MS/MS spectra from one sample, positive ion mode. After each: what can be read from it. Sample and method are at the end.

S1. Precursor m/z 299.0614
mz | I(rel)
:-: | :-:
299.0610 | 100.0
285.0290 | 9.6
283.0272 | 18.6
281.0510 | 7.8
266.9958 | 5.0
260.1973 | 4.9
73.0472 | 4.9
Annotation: Reads as metal adduct ion. RT 183 s.

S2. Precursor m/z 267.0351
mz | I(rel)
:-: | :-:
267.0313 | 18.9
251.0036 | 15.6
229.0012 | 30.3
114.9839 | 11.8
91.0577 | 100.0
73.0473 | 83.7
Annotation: Reads as metal adduct ion. This scan alone may not settle the call. RT 183 s.

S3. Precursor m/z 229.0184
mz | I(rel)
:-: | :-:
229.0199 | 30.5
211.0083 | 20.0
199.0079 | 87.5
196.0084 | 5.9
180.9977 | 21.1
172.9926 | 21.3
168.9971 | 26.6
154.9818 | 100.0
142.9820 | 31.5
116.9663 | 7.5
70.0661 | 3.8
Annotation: Losses from the precursor: H2O to 211.0083, CH2O to 199.0079, C2H4O2 to 168.9971. RT 185 s.

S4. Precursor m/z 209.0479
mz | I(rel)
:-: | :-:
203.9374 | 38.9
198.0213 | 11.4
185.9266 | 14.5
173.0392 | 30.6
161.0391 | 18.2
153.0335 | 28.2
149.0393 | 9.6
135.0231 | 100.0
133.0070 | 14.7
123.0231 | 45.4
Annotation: Reads as calcium adduct ion (CaC9H13O3+). RT 185 s.

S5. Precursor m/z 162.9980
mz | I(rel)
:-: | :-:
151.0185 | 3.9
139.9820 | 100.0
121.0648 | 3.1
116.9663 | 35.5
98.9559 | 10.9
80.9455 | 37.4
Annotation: Reads as inorganic or metal-containing ion. RT 187 s.

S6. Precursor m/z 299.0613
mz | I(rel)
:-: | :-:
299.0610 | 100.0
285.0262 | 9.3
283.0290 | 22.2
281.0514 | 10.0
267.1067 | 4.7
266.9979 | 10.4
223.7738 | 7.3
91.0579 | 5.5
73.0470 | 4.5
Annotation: Reads as metal adduct ion. RT 188 s.

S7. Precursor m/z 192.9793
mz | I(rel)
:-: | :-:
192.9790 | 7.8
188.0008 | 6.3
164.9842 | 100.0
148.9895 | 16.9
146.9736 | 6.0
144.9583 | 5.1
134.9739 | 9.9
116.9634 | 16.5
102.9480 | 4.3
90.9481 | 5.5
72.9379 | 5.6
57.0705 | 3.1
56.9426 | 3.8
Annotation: Reads as inorganic or metal-containing ion. RT 189 s.

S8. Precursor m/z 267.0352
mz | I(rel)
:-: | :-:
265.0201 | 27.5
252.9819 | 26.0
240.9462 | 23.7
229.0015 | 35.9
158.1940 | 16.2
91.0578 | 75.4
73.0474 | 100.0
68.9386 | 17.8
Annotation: Reads as metal adduct ion. This scan alone may not settle the call. RT 189 s.

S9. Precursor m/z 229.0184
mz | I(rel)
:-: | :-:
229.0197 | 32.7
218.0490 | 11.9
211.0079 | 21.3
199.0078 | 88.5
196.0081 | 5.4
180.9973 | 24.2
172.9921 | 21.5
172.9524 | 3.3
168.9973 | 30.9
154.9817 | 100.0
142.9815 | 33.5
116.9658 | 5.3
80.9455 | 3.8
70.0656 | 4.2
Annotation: Losses from the precursor: H2O to 211.0079, CH2O to 199.0078, C2H4O2 to 168.9973. RT 190 s.

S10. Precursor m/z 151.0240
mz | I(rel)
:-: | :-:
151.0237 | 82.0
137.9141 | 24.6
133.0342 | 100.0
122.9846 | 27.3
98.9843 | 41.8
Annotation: Reads as inorganic or metal-containing ion. RT 191 s.

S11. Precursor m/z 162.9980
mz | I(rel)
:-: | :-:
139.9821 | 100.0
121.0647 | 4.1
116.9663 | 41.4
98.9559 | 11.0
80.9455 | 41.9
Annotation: Reads as inorganic or metal-containing ion. RT 193 s.

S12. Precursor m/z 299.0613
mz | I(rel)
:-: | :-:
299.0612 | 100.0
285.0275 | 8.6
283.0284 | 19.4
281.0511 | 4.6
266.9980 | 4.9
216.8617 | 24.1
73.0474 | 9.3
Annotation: Reads as metal adduct ion. RT 194 s.

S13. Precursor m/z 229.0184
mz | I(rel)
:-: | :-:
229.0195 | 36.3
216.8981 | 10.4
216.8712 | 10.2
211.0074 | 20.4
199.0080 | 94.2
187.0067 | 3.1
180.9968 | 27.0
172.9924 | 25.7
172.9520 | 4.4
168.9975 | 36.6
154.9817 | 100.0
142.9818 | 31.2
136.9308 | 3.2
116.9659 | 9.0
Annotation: Losses from the precursor: H2O to 211.0074, CH2O to 199.0080, C2H4O2 to 168.9975. RT 196 s.

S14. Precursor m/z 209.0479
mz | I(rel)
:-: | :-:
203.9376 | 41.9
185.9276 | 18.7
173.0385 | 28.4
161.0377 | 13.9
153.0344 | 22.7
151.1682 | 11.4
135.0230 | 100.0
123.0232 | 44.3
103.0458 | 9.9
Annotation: Reads as inorganic or metal-containing ion. This scan alone may not settle the call. RT 197 s.

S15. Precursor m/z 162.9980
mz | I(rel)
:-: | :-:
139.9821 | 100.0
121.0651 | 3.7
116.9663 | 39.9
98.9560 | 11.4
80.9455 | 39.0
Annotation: Reads as inorganic or metal-containing ion. RT 199 s.

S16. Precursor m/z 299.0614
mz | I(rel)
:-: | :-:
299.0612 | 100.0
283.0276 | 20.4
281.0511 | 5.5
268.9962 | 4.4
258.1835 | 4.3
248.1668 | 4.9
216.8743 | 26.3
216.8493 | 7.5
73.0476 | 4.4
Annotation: Reads as metal adduct ion. This scan alone may not settle the call. RT 199 s.

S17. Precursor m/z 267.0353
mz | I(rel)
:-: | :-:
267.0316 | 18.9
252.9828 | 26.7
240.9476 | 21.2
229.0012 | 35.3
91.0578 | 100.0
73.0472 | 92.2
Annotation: Reads as metal adduct ion. This scan alone may not settle the call. RT 201 s.

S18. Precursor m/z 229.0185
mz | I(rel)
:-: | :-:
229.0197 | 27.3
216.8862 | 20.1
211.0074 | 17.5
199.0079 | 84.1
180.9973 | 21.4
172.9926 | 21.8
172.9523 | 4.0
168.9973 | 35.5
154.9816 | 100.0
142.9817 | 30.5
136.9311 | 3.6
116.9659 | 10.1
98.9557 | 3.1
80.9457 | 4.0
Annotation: Losses from the precursor: H2O to 211.0074, CH2O to 199.0079, C2H4O2 to 168.9973. RT 201 s.

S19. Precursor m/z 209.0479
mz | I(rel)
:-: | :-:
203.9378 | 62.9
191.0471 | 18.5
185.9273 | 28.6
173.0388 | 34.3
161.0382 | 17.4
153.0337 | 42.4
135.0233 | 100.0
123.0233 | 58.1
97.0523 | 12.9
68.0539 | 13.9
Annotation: Reads as inorganic or metal-containing ion. This scan alone may not settle the call. RT 202 s.

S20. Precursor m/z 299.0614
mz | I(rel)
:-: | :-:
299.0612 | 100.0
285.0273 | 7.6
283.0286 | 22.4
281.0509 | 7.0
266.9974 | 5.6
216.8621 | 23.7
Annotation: Reads as metal adduct ion. This scan alone may not settle the call. RT 205 s.

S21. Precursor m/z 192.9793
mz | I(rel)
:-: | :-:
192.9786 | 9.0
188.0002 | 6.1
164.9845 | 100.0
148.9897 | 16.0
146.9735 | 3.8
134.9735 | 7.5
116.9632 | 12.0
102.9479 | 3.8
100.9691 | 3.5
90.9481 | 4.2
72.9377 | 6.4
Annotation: Reads as inorganic or metal-containing ion. RT 206 s.

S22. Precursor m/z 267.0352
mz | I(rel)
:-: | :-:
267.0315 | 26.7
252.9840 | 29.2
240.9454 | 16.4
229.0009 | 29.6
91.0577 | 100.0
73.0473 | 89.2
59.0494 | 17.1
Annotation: Reads as siloxane background ion. This scan alone may not settle the call. RT 207 s.

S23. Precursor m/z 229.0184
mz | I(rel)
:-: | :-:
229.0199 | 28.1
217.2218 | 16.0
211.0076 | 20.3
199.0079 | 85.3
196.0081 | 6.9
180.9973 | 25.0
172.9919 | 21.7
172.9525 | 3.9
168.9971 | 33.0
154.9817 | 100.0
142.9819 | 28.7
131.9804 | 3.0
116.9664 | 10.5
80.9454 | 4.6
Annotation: Losses from the precursor: H2O to 211.0076, CH2O to 199.0079, C2H4O2 to 168.9971. RT 207 s.

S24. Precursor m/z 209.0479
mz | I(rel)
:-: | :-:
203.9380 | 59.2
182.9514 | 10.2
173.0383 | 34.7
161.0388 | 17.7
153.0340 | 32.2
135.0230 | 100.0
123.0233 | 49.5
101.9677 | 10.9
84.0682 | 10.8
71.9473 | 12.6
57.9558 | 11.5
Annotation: Reads as calcium adduct ion (CaC9H13O3+). RT 208 s.

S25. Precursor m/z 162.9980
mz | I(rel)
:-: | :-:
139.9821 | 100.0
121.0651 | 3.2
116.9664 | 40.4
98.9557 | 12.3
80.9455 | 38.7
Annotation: Reads as inorganic or metal-containing ion. RT 210 s.

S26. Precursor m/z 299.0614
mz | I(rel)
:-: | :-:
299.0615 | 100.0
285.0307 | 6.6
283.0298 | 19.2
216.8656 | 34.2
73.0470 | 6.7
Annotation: Reads as metal adduct ion. This scan alone may not settle the call. RT 211 s.

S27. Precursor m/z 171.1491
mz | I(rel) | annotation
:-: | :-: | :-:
171.1492 | 82.8 | C9H19N2O+ (precursor)
141.9710 | 3.2 | 
89.0714 | 100.0 | C3H9N2O+ (C6H10 lost)
83.0860 | 24.3 | C6H11+ (C3H8N2O lost)
72.0813 | 8.6 | C4H10N+ (C5H9NO lost)
72.0449 | 88.3 | C3H6NO+ (C6H13N lost)
55.0550 | 11.3 | C4H7+
Annotation: Ion C9H19N2O+, likely [M+H]+ of C9H18N2O; structure open. RT 211 s.
Possible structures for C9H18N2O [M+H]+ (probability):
  0.28 3-Cyclohexyl-1,1-dimethylurea, CN(C)C(=O)NC1CCCCC1
  0.72 something else

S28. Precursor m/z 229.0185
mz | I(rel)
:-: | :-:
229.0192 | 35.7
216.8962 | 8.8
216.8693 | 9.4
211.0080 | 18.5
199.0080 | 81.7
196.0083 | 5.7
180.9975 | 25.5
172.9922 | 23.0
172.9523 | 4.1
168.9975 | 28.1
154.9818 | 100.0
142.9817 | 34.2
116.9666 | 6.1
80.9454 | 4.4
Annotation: Losses from the precursor: H2O to 211.0080, CH2O to 199.0080, C2H4O2 to 168.9975. RT 213 s.

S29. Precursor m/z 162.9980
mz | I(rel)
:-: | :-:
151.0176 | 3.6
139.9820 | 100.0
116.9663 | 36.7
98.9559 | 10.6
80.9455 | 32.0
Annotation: Reads as inorganic or metal-containing ion. RT 215 s.

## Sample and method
Organism: Escherichia coli
Instrument: Q Exactive HF
Preparation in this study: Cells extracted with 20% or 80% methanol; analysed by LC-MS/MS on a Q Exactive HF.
Genotype: wild type
Extract: 80% methanol
Strain: BW25113
Project: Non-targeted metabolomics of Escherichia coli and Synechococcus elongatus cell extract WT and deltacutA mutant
Tags: CutA, PII-like
Accession: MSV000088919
